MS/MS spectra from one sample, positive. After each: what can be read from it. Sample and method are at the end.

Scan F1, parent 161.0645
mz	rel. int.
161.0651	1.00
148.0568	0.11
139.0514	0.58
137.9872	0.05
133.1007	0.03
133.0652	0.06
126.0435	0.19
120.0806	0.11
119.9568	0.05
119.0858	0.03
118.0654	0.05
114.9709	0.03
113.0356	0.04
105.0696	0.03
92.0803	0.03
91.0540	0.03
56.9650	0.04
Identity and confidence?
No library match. No formula scored well. Eluted at 8.5 min.

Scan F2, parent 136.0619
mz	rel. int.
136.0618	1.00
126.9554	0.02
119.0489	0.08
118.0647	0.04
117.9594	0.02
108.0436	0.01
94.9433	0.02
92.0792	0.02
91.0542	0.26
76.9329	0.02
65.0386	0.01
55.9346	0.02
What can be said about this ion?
Composition C5H6N5+; not identified further. Eluted at 8.6 min.

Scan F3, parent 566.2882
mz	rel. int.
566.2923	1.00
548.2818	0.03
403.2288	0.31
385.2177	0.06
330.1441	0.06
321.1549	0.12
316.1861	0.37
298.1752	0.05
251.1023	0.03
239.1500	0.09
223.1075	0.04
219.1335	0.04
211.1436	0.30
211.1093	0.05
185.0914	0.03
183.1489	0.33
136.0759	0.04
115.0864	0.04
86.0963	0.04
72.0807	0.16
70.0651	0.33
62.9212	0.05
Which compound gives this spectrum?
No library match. No formula scored well. Small ions: 136.0759 C8H10NO+, 115.0864 C5H11N2O+, 86.0963 C5H12N+, 72.0807 C4H10N+, 70.0651 C4H8N+. Eluted at 8.6 min.

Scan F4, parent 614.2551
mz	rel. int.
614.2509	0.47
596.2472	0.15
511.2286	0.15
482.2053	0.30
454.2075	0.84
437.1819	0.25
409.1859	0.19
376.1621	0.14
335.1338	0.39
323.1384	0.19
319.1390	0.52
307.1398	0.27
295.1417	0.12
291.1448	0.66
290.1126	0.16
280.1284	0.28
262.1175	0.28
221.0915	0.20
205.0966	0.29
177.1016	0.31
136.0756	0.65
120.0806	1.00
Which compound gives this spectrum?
Likely formula C28H35N7O9 ([M+H]+, ion C28H36N7O9+). Likely class: Polypeptides. Eluted at 8.6 min.
Peak assignments: 120.0806 C8H10N+; 136.0756 C8H10NO+; 177.1016 C10H13N2O+; 205.0966 C11H13N2O2+; 221.0915 C11H13N2O3+; 262.1175 C13H16N3O3+; 280.1284 C13H18N3O4+; 290.1126 C14H16N3O4+; 291.1448 C14H19N4O3+; 307.1398 C14H19N4O4+; 323.1384 C19H19N2O3+; 437.1819 C23H25N4O5+; 511.2286 C25H31N6O6+; 596.2472 C28H34N7O8+; 614.2509 precursor
Candidates for C28H35N7O9 [M+H]+, with the chance of each: 0.31 NCC(=O)NC(Cc1ccc(O)cc1)C(=O)NC(CC(N)=O)C(=O)NCC(=O)NC(Cc1ccccc1)C(=O)NCC(=O)O; 0.08 NC(=O)CC(N)C(=O)NCC(=O)NC(Cc1ccccc1)C(=O)NC(Cc1ccc(O)cc1)C(=O)NC(CC(=O)O)C(N)=O (in silico); 0.61 not listed

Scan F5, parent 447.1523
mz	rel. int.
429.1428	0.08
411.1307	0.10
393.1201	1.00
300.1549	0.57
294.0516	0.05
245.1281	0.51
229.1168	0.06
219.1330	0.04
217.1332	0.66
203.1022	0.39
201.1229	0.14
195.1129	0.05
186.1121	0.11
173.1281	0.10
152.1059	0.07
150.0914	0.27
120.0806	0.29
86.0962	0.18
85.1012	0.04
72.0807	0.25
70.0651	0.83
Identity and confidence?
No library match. No formula scored well. Losses from the precursor: 2 H2O to 411.1307, 3 H2O to 393.1201. Small ions: 173.1281 C8H17N2O2+, 150.0914 C9H12NO+, 120.0806 C8H10N+, 86.0962 C5H12N+, 72.0807 C4H10N+, 70.0651 C4H8N+. Eluted at 8.6 min.

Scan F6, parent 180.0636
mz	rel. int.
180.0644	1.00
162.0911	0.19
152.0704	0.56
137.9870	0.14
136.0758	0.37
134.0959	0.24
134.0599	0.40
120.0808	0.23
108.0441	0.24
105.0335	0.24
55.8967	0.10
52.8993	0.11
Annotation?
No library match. No formula scored well. Small ions: 152.0704 C8H10NO2+, 120.0808 C8H10N+, 108.0441 C6H6NO+. Eluted at 8.5 min.

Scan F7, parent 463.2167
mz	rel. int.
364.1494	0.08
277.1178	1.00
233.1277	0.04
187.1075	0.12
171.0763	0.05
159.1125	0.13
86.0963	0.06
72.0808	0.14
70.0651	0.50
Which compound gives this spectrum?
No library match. No formula scored well. Small ions: 159.1125 C7H15N2O2+, 86.0963 C5H12N+, 72.0808 C4H10N+, 70.0651 C4H8N+. Eluted at 8.5 min.

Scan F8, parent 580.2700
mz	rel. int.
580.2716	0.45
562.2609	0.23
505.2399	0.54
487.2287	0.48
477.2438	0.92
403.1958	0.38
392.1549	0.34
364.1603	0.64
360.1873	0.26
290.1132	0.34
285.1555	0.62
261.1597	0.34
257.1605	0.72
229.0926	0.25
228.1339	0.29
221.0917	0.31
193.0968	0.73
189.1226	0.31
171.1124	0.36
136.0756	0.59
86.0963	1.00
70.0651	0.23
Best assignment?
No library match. No formula scored well. Losses from the precursor: H2O to 562.2609, C2H5NO2 to 505.2399. Small ions: 171.1124 C8H15N2O2+, 136.0756 C8H10NO+, 86.0963 C5H12N+, 70.0651 C4H8N+. Eluted at 8.5 min.

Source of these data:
Species: Homo sapiens
Material: vaginal fluid
Method: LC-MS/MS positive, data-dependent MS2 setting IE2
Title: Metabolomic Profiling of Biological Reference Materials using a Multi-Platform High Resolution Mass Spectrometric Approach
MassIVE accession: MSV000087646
